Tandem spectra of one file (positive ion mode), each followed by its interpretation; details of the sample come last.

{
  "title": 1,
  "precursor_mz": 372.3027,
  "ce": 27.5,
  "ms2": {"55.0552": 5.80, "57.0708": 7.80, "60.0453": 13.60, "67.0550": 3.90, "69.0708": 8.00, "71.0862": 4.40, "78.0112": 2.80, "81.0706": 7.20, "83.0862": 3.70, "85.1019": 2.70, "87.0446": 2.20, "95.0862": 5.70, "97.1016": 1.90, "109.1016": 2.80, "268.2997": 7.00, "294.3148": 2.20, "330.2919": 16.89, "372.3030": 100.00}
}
Losses from the precursor: C2H2O to 330.2919. By mass alone: 109.1016 C8H13+, 97.1016 C7H13+, 95.0862 C7H11+, 87.0446 C4H7O2+, 83.0862 C6H11+.

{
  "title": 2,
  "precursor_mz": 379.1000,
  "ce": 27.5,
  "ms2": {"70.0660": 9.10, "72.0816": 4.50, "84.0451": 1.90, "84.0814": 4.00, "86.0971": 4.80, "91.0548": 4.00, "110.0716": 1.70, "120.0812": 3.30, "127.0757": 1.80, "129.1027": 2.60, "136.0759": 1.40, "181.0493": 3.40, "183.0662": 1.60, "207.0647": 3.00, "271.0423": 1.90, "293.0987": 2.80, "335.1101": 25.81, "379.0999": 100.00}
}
Losses from the precursor: CO2 to 335.1101. By mass alone: 129.1027 C6H13N2O+, 127.0757 C7H11O2+, 120.0812 C8H10N+, 110.0716 C5H8N3+, 91.0548 C7H7+, 86.0971 C5H12N+, 84.0814 C5H10N+, 84.0451 C4H6NO+.

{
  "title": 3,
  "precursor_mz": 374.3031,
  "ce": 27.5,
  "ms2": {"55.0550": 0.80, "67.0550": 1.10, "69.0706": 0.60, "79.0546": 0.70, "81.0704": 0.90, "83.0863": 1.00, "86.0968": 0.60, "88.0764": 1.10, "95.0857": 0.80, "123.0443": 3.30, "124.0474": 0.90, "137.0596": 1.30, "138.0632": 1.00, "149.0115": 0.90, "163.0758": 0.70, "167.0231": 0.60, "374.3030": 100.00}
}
By mass alone: 123.0443 C7H7O2+, 95.0857 C7H11+, 86.0968 C5H12N+, 81.0704 C6H9+, 79.0546 C6H7+.

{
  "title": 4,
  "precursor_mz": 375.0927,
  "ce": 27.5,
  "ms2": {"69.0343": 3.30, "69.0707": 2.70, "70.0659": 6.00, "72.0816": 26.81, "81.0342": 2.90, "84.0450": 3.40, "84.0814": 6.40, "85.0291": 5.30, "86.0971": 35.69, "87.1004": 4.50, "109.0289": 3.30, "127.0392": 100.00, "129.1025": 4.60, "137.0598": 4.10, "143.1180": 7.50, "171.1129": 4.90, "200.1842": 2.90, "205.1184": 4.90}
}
By mass alone: 143.1180 C7H15N2O+, 127.0392 C6H7O3+, 86.0971 C5H12N+, 85.0291 C4H5O2+, 84.0814 C5H10N+.

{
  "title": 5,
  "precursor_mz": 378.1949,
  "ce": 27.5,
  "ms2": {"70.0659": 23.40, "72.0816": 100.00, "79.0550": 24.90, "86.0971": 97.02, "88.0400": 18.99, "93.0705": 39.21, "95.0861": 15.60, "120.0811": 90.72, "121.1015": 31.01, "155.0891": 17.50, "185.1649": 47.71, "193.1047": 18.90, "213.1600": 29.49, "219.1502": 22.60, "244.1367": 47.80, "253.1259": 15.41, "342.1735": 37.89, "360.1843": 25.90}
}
Losses from the precursor: H2O to 360.1843, 2 H2O to 342.1735. By mass alone: 121.1015 C9H13+, 120.0811 C8H10N+, 95.0861 C7H11+, 93.0705 C7H9+, 88.0400 C3H6NO2+, 86.0971 C5H12N+.

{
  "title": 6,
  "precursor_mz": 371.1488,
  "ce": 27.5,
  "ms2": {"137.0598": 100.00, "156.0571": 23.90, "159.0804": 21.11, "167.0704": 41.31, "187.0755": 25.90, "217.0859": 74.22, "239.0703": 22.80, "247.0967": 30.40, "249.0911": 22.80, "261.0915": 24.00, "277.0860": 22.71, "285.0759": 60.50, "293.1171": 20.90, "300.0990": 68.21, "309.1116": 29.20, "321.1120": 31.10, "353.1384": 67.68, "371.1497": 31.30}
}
Tentatively Medioresil, COc1cc(C2OCC3C(c4cc(OC)c(O)c(OC)c4)OCC23)ccc1O (C21H24O7, [M+H-H2O]+).
Structure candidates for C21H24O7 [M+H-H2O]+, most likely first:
- Medioresil, COc1cc(C2OCC3C(c4cc(OC)c(O)c(OC)c4)OCC23)ccc1O: 53%
- not listed: 47%

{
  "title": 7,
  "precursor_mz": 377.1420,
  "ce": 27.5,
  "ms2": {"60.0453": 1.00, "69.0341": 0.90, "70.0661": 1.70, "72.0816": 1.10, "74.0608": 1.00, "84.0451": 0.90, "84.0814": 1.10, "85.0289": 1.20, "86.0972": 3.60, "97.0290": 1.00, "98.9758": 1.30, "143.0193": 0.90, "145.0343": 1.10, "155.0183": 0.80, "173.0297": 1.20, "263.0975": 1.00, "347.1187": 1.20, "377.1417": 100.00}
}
By mass alone: 97.0290 C5H5O2+, 85.0289 C4H5O2+, 84.0814 C5H10N+, 84.0451 C4H6NO+, 69.0341 C4H5O+.

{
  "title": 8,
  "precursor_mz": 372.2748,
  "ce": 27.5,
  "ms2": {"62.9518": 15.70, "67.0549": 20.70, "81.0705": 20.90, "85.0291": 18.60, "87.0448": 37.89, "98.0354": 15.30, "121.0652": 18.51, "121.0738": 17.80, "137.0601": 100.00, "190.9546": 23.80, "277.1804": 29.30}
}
Tentative composition C20H38NO5+.
Structure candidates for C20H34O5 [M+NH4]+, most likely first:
- PGD1, CCCCCC(O)C=CC1C(=O)CC(O)C1CCCCCCC(=O)O: 30%
- not listed: 70%

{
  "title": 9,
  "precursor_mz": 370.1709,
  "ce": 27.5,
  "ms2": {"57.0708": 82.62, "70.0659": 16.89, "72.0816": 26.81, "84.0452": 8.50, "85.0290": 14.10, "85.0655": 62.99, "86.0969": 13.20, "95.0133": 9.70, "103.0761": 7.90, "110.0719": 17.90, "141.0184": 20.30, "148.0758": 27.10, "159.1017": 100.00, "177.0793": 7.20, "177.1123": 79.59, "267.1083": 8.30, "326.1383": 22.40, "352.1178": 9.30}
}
Tentative composition C14H28NO10+.

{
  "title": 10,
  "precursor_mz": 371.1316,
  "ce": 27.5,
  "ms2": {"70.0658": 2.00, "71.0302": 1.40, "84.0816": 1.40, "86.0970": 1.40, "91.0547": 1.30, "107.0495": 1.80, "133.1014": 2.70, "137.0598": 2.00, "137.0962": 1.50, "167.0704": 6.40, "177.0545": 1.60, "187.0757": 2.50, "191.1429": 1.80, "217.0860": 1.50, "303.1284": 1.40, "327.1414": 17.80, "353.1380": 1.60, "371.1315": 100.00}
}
Losses from the precursor: CO2 to 327.1414. By mass alone: 137.0962 C9H13O+, 133.1014 C10H13+, 107.0495 C7H7O+, 91.0547 C7H7+, 86.0970 C5H12N+.

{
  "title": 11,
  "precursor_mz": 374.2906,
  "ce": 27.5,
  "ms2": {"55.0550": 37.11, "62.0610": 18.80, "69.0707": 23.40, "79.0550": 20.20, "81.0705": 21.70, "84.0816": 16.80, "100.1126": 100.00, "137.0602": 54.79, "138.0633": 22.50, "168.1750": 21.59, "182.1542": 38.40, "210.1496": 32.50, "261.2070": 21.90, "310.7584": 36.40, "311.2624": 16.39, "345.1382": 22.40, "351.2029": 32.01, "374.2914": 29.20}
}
Tentative composition C20H40NO5+.
Structure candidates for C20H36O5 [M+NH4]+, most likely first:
- PGF1alpha (LMFA03010137), CCCCCC(O)C=CC1C(O)CC(O)C1CCCCCCC(=O)O: 26%
- 13,14-dihydro Prostaglandin E1, CCCCCC(O)CCC1C(O)CC(=O)C1CCCCCCC(=O)O: 4%
- not listed: 70%

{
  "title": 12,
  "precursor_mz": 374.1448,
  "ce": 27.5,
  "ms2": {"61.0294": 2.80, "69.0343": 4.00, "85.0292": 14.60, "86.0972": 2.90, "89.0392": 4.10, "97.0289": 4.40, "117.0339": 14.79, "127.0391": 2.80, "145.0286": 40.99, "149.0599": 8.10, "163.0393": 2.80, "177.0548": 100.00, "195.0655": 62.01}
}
Tentatively COc1cc(C=CC(=O)O)ccc1OC1OC(CO)C(O)C(O)C1O or a related isomer (C16H20O9, [M+NH4]+). Class: Organooxygen compounds.
Structure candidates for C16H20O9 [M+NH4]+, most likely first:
- COc1cc(C=CC(=O)O)ccc1OC1OC(CO)C(O)C(O)C1O: 61%
- Feruloyl Hexoside, COc1cc(C=CC(=O)OC2OC(CO)C(O)C(O)C2O)ccc1O: 12%
- not listed: 27%

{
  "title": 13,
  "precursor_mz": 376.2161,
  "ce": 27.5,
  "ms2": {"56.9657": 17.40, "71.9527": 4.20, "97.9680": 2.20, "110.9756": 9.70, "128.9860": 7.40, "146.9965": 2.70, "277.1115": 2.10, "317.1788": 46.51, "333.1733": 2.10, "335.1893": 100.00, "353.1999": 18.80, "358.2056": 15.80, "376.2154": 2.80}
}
Formula candidates: C18H34NO5S+ 0.25. Losses from the precursor: H2O to 358.2056.

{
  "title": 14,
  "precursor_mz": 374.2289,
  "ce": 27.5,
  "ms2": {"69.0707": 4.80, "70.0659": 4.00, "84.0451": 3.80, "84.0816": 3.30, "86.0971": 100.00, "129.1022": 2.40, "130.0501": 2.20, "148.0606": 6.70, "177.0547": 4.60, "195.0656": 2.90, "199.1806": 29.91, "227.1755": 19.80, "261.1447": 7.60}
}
Tentatively Ile-Ile-Glu, CCC(C)C(N)C(=O)NC(C(=O)NC(CCC(=O)O)C(=O)O)C(C)CC or a related isomer (C17H31N3O6, [M+H]+).
Structure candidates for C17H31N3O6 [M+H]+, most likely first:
- Ile-Ile-Glu, CCC(C)C(N)C(=O)NC(C(=O)NC(CCC(=O)O)C(=O)O)C(C)CC: 17%
- Leu-Leu-Glu, CC(C)CC(N)C(=O)NC(CC(C)C)C(=O)NC(CCC(=O)O)C(=O)O: 10%
- Ile-Leu-Glu, CCC(C)C(N)C(=O)NC(CC(C)C)C(=O)NC(CCC(=O)O)C(=O)O: 7%
- Leu-Ile-Glu, CCC(C)C(NC(=O)C(N)CC(C)C)C(=O)NC(CCC(=O)O)C(=O)O: 5%
- not listed: 61%

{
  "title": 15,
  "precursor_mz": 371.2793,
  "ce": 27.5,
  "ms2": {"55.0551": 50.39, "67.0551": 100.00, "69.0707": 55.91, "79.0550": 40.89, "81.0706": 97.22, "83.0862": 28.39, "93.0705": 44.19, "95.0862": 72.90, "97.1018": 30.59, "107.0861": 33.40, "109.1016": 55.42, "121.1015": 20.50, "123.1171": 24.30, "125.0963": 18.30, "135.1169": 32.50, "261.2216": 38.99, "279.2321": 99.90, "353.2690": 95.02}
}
C21H39O5+; most likely C21H38O5 as [M+H]+. No structure assigned.

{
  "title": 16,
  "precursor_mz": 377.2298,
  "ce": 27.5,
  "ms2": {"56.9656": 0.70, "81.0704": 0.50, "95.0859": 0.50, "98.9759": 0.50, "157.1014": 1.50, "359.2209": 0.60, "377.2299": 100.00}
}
C20H34NaO5+; most likely C20H34O5 as [M+Na]+. No structure assigned.
Structure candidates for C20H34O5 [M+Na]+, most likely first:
- dinoprost, CCCCCC(O)C=CC1C(O)CC(O)C1CC=CCCCC(=O)O: 47%
- 11-epi-8-F2t-IsoP, CCCCCC1C(O)CC(O)C1C=CC(O)CC=CCCCC(=O)O: 4%
- not listed: 49%

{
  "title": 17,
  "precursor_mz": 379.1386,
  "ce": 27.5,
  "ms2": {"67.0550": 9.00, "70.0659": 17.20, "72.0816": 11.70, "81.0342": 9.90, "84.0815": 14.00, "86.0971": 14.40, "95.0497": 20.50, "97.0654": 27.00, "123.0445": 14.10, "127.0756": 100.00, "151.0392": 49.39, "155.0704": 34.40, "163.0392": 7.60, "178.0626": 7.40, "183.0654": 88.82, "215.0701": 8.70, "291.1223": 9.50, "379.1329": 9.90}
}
By mass alone: 155.0704 C8H11O3+, 127.0756 C7H11O2+, 123.0445 C7H7O2+, 97.0654 C6H9O+, 95.0497 C6H7O+, 86.0971 C5H12N+, 84.0815 C5H10N+.

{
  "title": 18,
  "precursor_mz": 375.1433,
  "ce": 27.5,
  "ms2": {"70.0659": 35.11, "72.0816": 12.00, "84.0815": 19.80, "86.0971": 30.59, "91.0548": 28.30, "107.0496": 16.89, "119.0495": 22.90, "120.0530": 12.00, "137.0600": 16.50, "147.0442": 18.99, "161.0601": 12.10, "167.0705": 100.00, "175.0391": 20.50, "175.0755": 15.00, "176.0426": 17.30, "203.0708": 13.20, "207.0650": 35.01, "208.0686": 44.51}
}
By mass alone: 107.0496 C7H7O+, 91.0548 C7H7+, 86.0971 C5H12N+, 84.0815 C5H10N+.

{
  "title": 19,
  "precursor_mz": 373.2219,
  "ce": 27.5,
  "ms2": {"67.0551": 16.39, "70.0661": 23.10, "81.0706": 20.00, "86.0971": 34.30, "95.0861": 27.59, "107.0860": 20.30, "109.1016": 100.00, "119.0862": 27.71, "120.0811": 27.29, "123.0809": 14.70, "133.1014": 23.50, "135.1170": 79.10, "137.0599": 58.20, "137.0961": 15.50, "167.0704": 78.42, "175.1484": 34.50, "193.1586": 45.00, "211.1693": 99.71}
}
Losses from the precursor: C6H10O5 to 211.1693, C6H12O6 to 193.1586. By mass alone: 135.1170 C10H15+, 133.1014 C10H13+, 120.0811 C8H10N+, 119.0862 C9H11+, 109.1016 C8H13+, 107.0860 C8H11+, 95.0861 C7H11+, 86.0971 C5H12N+.

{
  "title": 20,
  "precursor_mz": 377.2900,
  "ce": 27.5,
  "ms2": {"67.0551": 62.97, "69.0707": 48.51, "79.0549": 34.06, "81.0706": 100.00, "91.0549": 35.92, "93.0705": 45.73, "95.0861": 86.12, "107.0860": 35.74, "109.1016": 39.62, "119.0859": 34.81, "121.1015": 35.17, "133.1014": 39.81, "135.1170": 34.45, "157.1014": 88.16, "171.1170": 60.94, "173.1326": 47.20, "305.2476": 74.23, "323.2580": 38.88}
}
C20H41O6+; most likely C20H40O6 as [M+H]+. No structure assigned.

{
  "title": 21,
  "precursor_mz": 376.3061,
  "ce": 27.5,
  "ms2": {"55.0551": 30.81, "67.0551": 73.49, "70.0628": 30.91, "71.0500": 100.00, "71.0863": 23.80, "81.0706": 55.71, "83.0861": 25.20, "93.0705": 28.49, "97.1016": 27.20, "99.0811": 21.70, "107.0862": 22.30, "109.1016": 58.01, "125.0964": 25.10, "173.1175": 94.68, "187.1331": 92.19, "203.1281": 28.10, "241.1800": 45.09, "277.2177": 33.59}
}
C20H42NO5+; most likely C20H38O5 as [M+NH4]+. No structure assigned. Class: Fatty Acyls.

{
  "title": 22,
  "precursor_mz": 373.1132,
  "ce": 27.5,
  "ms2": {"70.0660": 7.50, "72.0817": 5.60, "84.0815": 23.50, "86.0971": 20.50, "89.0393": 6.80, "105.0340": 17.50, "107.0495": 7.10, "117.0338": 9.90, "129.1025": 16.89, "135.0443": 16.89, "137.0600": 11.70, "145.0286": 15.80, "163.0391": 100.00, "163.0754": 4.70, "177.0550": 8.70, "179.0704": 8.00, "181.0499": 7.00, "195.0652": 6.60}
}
By mass alone: 129.1025 C6H13N2O+, 107.0495 C7H7O+, 89.0393 C7H5+, 86.0971 C5H12N+, 84.0815 C5H10N+.

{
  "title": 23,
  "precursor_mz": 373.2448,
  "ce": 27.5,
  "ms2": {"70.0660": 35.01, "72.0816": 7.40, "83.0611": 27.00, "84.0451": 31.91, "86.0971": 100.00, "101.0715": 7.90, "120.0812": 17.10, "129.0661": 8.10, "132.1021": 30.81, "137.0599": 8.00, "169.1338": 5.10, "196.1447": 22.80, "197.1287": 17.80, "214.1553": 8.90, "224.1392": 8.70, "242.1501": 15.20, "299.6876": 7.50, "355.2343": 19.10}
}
Tentatively Gln-Leu-Ile, CCC(C)C(NC(=O)C(CC(C)C)NC(=O)C(N)CCC(N)=O)C(=O)O or a related isomer (C17H32N4O5, [M+H]+).
Structure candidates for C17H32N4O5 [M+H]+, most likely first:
- Gln-Ile-Leu, CCC(C)C(NC(=O)C(N)CCC(N)=O)C(=O)NC(CC(C)C)C(=O)O: 8%
- Gln-Leu-Ile, CCC(C)C(NC(=O)C(CC(C)C)NC(=O)C(N)CCC(N)=O)C(=O)O: 5%
- Gln-Leu-Leu, CC(C)CC(NC(=O)C(CC(C)C)NC(=O)C(N)CCC(N)=O)C(=O)O: 5%
- not listed: 82%

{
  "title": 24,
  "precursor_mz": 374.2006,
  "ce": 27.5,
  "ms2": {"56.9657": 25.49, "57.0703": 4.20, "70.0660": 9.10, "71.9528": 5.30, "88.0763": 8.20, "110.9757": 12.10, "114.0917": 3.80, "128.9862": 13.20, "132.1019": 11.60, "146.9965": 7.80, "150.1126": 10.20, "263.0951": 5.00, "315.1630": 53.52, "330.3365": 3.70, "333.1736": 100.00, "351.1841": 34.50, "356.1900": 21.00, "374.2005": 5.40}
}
Losses from the precursor: H2O to 356.1900. By mass alone: 150.1126 C6H16NO3+, 132.1019 C6H14NO2+, 88.0763 C4H10NO+.

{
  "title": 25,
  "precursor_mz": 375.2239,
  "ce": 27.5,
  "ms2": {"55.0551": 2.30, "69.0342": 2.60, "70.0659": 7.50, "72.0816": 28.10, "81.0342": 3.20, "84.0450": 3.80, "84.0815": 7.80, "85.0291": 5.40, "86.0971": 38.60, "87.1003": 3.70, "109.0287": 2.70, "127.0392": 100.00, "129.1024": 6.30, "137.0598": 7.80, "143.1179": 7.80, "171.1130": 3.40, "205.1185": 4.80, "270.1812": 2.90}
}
Tentative composition C16H31N4O6+. The call may need more than this one scan.

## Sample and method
Organism listed for the study: Bassia scoparia
Mass spectrometer: Q Exactive
Dataset: Reference metabolome of Bassia scoparia, several tissues, redundant spectra removed
